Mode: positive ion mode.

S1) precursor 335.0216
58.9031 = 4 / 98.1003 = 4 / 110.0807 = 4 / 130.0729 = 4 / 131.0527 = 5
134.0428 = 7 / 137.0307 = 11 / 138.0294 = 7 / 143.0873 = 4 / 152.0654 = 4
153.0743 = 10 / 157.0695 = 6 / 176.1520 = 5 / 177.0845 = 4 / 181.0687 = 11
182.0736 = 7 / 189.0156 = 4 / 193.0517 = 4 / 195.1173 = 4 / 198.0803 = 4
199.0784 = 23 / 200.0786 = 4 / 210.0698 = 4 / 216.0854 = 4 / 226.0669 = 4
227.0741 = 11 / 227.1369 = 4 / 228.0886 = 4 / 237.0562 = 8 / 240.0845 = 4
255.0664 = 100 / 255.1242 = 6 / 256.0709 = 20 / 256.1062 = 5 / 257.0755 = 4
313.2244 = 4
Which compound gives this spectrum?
Ion formula probably C15H11O7S+. Confidence 0.89. RT = 243 s.
Assigned peaks: 255.0664 C15H11O4+ loss of SO3

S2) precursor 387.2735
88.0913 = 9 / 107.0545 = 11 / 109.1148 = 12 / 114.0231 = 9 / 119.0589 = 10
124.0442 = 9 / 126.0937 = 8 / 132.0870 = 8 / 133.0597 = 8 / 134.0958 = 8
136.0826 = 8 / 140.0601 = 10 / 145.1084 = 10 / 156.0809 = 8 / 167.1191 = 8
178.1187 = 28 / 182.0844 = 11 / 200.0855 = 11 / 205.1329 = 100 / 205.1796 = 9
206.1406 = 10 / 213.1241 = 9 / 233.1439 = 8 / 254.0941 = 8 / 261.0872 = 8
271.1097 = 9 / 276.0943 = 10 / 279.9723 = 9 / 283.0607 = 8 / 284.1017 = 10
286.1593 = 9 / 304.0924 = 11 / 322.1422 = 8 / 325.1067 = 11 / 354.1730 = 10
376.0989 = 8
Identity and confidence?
The ion is C20H36N4NaO2+. This scan alone may not settle the call. Confidence 0.93. RT = 249 s.
Assigned peaks: 213.1241 C13H18NaO+; 206.1406 C12H18N2O+•; 205.1329 C12H17N2O+; 182.0844 C12H10N2+•; 156.0809 C11H10N+; 145.1084 C5H13N4O+; 134.0958 C9H12N+; 119.0589 C5H8N2Na+

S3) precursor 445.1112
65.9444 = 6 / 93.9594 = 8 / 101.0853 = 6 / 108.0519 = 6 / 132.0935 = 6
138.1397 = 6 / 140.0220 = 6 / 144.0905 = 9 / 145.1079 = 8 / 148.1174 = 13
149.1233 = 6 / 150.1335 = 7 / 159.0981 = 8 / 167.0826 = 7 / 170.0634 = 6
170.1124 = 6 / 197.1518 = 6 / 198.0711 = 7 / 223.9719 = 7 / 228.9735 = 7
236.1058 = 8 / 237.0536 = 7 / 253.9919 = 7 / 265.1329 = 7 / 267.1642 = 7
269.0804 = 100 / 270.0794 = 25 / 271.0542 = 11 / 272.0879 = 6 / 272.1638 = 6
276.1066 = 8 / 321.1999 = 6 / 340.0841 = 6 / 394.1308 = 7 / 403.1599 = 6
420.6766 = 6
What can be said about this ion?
Ion formula probably C22H21O10+. This scan alone may not settle the call. Confidence 0.75. RT = 260 s.
Assigned peaks: 269.0804 C16H13O4+; 237.0536 C15H9O3+

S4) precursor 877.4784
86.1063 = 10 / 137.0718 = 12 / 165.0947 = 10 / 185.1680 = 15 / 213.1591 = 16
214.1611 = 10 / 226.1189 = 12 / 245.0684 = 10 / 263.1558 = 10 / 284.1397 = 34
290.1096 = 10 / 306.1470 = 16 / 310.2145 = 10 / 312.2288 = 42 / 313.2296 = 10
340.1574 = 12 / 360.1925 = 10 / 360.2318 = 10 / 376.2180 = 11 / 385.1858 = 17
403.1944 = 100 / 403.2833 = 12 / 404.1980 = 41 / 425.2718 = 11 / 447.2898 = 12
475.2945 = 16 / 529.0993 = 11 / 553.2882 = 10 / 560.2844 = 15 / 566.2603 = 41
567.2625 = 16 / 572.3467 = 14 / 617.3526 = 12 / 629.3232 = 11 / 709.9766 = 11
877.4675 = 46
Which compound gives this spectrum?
Ion C45H65N8O10+, likely [M+H]+ of C45H64N8O10; structure open. Confidence 0.80. RT = 260 s.
Candidates for C45H64N8O10 [M+H]+, with the chance of each: Spinorphin, CC(C)CC(N)C(=O)NC(C(=O)NC(C(=O)NC(Cc1ccc(O)cc1)C(=O)N1CCCC1C(=O)NC(Cc1c[nH]c2ccccc12)C(=O)NC(C(=O)O)C(C)O)C(C)C)C(C)C, p=0.38; CC(C)CC(N)C(=O)NC(C(=O)NC(C(=O)NC(Cc1ccc(O)cc1)C(=O)N1CCCC1C(=O)NC(Cc1cc2ccccc2[nH]1)C(=O)NC(C(=O)O)C(C)O)C(C)C)C(C)C, p=0.09; CC(C)CC(N)C(=O)NC(C(=O)NC(C(=O)NC(Cc1ccc(O)cc1)C(=O)N1CCCC1C(=O)NC(CC1=CN=C2C=CC=CC12)C(=O)NC(C(=O)O)C(C)O)C(C)C)C(C)C, p=0.07; other, p=0.46
Assigned peaks: 376.2180 C15H30N5O6+; 360.2318 C25H30NO+; 312.2288 C16H30N3O3+; 284.1397 C16H18N3O2+; 263.1558 C18H19N2+; 226.1189 C10H16N3O3+; 213.1591 C11H21N2O2+; 137.0718 C7H9N2O+

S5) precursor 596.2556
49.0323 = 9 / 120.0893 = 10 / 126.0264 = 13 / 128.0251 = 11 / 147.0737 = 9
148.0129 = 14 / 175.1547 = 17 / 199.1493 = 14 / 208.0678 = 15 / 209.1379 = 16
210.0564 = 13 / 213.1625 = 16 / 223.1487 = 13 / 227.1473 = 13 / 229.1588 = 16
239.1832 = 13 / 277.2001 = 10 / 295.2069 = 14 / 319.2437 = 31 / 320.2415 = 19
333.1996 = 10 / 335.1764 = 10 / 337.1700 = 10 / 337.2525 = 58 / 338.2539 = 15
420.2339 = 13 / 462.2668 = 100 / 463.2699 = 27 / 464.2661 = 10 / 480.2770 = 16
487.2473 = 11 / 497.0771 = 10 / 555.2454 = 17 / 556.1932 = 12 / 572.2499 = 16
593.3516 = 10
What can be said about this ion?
Ion C26H46NO10S2+, likely [M+H]+ of C26H45NO10S2; structure open. Likely class: Steroids and steroid derivatives. Confidence 0.82. RT = 265 s.
Candidates for C26H45NO10S2 [M+H]+, with the chance of each: 3-Sulfocholyltaurine, CC(CCC(=O)NCCS(=O)(=O)O)C1CCC2C3C(O)CC4CC(OS(=O)(=O)O)CCC4(C)C3CC(O)C12C, p=0.33; CC(CCC(=O)NCCS(=O)(=O)O)C1CCC2C3C(OS(=O)(=O)O)CC4CC(O)CCC4(C)C3CC(O)C12C, p=0.07; CC(CCC(=O)NCCS(=O)(=O)O)C1CCC2C3C(OS(=O)(=O)O)C(O)C4CC(O)CCC4(C)C3CCC12C, p=0.04; other, p=0.56
Assigned peaks: 337.2525 C24H33O+; 295.2069 C21H27O+; 239.1832 C15H27S+; 229.1588 C16H21O+; 227.1473 C13H23OS+; 223.1487 C17H19+; 213.1625 C16H21+; 209.1379 C9H21O5+; 199.1493 C15H19+

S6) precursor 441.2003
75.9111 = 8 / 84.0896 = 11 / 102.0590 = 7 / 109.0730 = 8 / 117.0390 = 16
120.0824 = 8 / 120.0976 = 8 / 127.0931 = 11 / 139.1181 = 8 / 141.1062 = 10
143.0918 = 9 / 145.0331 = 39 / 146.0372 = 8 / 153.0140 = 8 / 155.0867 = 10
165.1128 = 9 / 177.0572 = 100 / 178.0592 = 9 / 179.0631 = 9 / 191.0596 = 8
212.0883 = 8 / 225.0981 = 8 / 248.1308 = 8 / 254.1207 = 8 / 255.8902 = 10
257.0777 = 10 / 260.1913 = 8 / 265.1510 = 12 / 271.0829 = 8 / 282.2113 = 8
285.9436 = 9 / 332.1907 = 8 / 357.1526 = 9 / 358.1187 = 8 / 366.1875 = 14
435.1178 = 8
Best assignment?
[M+H]+ of C24H28N2O6; probably Diferuloyl putrescine, COc1cc(C=CC(=O)NCCCCNC(=O)C=Cc2ccc(O)c(OC)c2)ccc1O or a near isomer. RT = 266 s

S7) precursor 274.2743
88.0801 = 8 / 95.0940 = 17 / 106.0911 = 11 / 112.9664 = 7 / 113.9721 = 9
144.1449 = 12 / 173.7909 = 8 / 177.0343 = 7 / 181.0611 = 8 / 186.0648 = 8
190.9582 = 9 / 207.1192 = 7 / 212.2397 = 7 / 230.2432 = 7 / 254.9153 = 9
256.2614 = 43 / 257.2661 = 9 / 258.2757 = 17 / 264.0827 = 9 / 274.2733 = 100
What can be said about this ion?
Ion formula probably C16H36NO2+. RT = 338 s

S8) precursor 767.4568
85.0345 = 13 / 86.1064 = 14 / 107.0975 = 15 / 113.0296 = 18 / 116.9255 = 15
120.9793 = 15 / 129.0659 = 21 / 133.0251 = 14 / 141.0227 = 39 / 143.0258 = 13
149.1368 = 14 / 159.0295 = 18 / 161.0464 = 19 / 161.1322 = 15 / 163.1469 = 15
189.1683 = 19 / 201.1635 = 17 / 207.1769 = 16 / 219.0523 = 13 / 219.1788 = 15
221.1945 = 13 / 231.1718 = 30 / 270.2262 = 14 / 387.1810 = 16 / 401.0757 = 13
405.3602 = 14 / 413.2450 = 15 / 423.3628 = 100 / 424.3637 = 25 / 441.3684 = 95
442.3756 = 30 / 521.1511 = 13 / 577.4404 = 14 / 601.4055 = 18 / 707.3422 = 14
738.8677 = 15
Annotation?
The ion is C41H67O13+. This scan alone may not settle the call. Much of the strong signal is not assigned to this ion. RT = 343 s

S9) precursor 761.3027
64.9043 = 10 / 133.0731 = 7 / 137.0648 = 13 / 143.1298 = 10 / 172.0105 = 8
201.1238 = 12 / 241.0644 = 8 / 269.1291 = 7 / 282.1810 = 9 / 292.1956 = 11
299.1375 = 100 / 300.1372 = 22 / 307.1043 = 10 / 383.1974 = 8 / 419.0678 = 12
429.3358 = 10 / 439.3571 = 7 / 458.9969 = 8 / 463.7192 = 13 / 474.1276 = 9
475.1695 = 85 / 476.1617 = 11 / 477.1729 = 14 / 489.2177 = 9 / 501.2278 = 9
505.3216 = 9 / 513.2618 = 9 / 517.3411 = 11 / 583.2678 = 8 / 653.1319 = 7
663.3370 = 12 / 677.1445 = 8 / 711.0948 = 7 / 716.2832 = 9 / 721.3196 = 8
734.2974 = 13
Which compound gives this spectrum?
Ion formula probably C39H45N4O12+. Likely class: Tetrapyrroles and derivatives. Confidence 0.58. RT = 354 s.
Candidates for C39H44N4O12 [M+H]+, with the chance of each: Bilirubin glucuronide, C=CC1=C(C)C(=Cc2[nH]c(Cc3[nH]c(C=C4NC(=O)C(C)=C4C=C)c(C)c3CCC(=O)O)c(CCC(=O)OC3OC(C(=O)O)C(O)C(O)C3O)c2C)NC1=O, p=0.29; mono(glucosyluronic acid)bilirubin, C=CC1=C(C)C(=Cc2[nH]c(Cc3[nH]c(C=C4NC(=O)C(C)=C4C=C)c(C)c3CCC(=O)OC3OC(C(=O)O)C(O)C(O)C3O)c(CCC(=O)O)c2C)NC1=O, p=0.07; C=CC1=C(C)C(=Cc2[nH]c(Cc3[nH]c(C=C4NC(=O)C(C)=C4C=C)c(C)c3CCC(=O)O)c(CCC(=O)OC3C(O)OC(C(=O)O)C(O)C3O)c2C)NC1=O, p=0.05; C=CC1=C(C)C(=Cc2[nH]c(Cc3[nH]c(C=C4NC(=O)C(C)=C4C=C)c(C)c3CCC(=O)OC3C(O)C(O)OC(C(=O)O)C3O)c(CCC(=O)O)c2C)NC1=O, p=0.04; other, p=0.55
Assigned peaks: 716.2832 C38H42N3O11+ loss of CH3NO; 505.3216 C35H41N2O+; 476.1617 C29H22N3O4+; 474.1276 C25H20N3O7+; 419.0678 C13H15N4O12+; 383.1974 C22H27N2O4+; 307.1043 C13H15N4O5+; 300.1372 C21H18NO+; 299.1375 C17H19N2O3+; 282.1810 C14H24N3O3+; 269.1291 C16H17N2O2+; 201.1238 C9H17N2O3+; 143.1298 C6H15N4+

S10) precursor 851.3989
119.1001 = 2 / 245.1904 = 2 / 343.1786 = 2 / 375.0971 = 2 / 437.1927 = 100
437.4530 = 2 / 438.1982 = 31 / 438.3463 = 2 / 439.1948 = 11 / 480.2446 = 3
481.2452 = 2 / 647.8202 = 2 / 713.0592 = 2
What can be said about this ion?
Ion formula probably C48H60NaO12+. This scan alone may not settle the call. Confidence 0.71. RT = 370 s

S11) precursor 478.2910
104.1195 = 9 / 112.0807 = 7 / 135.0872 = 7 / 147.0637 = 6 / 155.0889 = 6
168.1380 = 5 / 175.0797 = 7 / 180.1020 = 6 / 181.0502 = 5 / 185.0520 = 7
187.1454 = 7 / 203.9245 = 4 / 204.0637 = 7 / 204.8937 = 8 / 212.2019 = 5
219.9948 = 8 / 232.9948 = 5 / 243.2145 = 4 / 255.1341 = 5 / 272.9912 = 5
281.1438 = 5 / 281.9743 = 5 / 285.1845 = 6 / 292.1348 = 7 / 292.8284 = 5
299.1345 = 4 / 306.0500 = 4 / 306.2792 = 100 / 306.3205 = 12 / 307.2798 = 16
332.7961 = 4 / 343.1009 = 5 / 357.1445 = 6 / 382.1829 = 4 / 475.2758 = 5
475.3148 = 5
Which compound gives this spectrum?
Ion C23H45NO7P+, likely [M+H]+ of C23H44NO7P; structure open. Likely class: Glycerophospholipids. Confidence 0.75. RT = 384 s.
Candidates for C23H44NO7P [M+H]+, with the chance of each: GP-NAE 18:2, CCCCCC=CCC=CCCCCCCCC(=O)NCCOP(=O)(O)OCC(O)CO, p=0.41; CCCCCC=CCC=CCCCCCCCC(=O)C(CN)OP(=O)(O)OCC(O)CO, p=0.04; other, p=0.55
Assigned peaks: 306.2792 C20H36NO+; 255.1341 C10H24O5P+; 212.2019 C13H26NO+; 204.0637 C4H15NO6P+; 181.0502 C9H9O4+; 180.1020 C10H14NO2+; 168.1380 C10H18NO+

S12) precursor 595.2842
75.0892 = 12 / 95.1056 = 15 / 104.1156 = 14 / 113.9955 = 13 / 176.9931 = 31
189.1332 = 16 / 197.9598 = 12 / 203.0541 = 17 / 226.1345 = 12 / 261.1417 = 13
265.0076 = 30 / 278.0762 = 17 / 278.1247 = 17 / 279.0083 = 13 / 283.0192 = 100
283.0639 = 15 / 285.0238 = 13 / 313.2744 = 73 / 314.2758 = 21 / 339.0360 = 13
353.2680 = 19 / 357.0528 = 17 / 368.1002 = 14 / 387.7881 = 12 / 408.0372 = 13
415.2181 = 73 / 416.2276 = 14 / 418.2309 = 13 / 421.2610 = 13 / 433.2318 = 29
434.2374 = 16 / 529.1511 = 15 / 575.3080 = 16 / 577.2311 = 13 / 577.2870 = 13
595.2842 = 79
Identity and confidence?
A weak lead: LPI 16:0, C25H49O12P, [M+Na]+. Confidence 0.58. RT = 400 s.
Assigned peaks: 595.2842 C25H49NaO12P+ (precursor); 433.2318 C19H39NaO7P+; 421.2610 C24H37O6+; 313.2744 C19H37O3+; 283.0192 C6H13NaO9P+; 265.0076 C6H11NaO8P+; 226.1345 C16H18O+•; 203.0541 C8H11O6+; 176.9931 C3H7NaO5P+; 113.9955 C4H2O4+•

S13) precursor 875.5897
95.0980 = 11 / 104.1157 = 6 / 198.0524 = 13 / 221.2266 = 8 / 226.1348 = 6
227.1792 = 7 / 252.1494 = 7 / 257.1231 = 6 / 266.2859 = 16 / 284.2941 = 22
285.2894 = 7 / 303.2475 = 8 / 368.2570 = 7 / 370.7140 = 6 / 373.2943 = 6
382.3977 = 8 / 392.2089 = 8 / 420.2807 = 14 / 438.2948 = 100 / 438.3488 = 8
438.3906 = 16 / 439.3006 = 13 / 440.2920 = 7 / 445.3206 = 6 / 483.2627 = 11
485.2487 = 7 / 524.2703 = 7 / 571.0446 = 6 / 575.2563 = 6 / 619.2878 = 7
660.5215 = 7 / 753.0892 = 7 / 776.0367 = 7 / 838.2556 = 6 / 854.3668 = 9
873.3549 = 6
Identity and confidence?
A weak lead: LPE O-16:1, C21H44NO6P, [2M+H]+. This ion alone may not settle the call. Confidence 0.58. RT = 418 s.
Assigned peaks: 483.2627 C22H45O7P2+; 440.2920 C24H43NO4P+; 373.2943 C21H41O5+; 285.2894 C17H37N2O+; 284.2941 C18H38NO+; 266.2859 C18H36N+; 221.2266 C16H29+; 198.0524 C5H13NO5P+

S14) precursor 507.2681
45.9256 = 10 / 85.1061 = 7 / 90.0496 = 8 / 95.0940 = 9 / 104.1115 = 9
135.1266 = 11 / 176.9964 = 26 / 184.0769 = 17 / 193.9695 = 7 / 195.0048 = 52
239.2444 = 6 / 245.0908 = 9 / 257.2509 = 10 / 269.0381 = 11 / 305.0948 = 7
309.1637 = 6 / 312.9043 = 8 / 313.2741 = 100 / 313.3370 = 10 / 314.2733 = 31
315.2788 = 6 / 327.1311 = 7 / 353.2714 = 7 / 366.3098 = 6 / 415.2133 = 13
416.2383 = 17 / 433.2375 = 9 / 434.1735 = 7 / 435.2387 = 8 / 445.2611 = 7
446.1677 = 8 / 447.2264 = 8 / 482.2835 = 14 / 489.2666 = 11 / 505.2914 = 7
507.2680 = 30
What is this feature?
Likely the lipid LPG 16:0 (C22H45O9P, [M+Na]+). Confidence 0.75. RT = 422 s.
Assigned peaks: 507.2680 C22H45NaO9P+ (precursor); 433.2375 C21H38O7P+ loss of CH7NaO2; 313.2741 C19H37O3+; 245.0908 C9H19NaO4P+

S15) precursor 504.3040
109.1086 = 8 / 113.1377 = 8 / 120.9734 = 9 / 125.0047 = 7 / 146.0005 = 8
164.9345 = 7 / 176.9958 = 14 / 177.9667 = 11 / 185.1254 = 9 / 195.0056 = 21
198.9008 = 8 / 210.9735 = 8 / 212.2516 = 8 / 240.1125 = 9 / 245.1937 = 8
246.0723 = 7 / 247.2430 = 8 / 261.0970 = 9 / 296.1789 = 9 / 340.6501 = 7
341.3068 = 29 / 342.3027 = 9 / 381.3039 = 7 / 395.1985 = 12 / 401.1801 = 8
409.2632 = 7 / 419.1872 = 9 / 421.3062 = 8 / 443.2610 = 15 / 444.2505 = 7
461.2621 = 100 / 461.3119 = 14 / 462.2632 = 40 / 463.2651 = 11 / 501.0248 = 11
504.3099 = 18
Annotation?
A weak lead: LPE 18:0, C23H48NO7P, [M+Na]+. Confidence 0.52. RT = 446 s.
Assigned peaks: 504.3099 C23H48NNaO7P+ (precursor); 461.2621 C21H43NaO7P+ loss of C2H5N; 444.2505 C20H40NNaO6P+ loss of C3H8O; 421.3062 C22H46O5P+ loss of CH2NNaO2; 341.3068 C21H41O3+; 247.2430 C18H31+; 146.0005 C4H5NO3P+

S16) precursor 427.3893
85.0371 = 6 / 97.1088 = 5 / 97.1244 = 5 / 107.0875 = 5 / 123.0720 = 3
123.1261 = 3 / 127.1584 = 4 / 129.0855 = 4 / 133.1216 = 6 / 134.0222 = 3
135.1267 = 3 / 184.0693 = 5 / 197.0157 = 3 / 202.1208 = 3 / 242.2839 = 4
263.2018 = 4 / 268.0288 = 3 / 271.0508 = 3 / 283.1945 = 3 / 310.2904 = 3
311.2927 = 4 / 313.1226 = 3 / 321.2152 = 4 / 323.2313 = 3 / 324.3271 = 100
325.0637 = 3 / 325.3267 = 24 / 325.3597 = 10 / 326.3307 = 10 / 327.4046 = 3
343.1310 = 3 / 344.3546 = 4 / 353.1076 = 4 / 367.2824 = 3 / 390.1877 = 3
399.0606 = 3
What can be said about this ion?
Ion C25H51N2O3+, likely [M+H]+ of C25H50N2O3; structure open. Confidence 0.84. RT = 448 s.
Candidates for C25H50N2O3 [M+H]+, with the chance of each: carboxymethyl-dimethyl-[3-(octadecanoylamino)propyl]azanium, CCCCCCCCCCCCCCCCCC(=O)NCCC[N+](C)(C)CC(=O)[O-], p=0.20; CC(C)CCCCCCCCCCCCCCC(=O)NCCC[N+](C)(C)CC(=O)[O-], p=0.03; other, p=0.77
Assigned peaks: 325.3597 C21H45N2+; 324.3271 C21H42NO+; 133.1216 C7H17O2+

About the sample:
Organism: Mus musculus
MS platform: maXis
Study design: Metabolomes of organs from germ-free and specific pathogen free female mice were profiled to see how the microbiota shapes the chemistry of many body sites. Tissues were extracted with ethanol-water or methanol-water, with blanks and pooled mixes included.
Run details: method: extraction ethanol-water (9:1); C18 positive ESI; genotype: germ free; health: healthy; extract: ethanol-water (9:1); sex: female
Dataset: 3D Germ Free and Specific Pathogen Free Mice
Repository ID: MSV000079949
